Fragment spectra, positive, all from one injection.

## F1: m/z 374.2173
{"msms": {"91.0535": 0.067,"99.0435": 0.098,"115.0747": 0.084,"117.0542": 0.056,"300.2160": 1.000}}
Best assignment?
Tentative composition C18H32NO7+. Retention 6.8 min.
Peak assignments: m/z 300.2160 C16H30NO4+ (loss of C2H2O3); m/z 117.0542 C5H9O3+; m/z 115.0747 C6H11O2+; m/z 99.0435 C5H7O2+; m/z 91.0535 C7H7+

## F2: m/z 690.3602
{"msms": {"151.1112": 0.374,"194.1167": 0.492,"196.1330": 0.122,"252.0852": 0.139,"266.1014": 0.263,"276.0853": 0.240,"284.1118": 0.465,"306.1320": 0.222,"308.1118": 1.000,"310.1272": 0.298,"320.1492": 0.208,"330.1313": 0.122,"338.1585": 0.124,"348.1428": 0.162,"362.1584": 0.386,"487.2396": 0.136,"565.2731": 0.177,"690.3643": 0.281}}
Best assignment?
Low-mass fragments fit 151.1112 C10H15O+. Tentative formulas, best first: C35H52N3O11+ (score 0.11, explains 96%). Retention 6.9 min.

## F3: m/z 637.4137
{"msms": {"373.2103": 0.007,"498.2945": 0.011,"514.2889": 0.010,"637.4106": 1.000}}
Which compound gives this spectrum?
Tentative composition C30H62NaO12+. This ion alone may not settle the call. Retention 6.9 min.

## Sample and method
Source given for the study: environmental samples
MS platform: LTQ Orbitrap Elite
Latitude and longitude as deposited: 32.55 N, 117.08 W
Extract: PPL solid-phase extraction
Site: Tijuana River
Material: seawater or river water
Method: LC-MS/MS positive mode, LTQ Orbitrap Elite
Setting: river water (Tijuana River)
Study: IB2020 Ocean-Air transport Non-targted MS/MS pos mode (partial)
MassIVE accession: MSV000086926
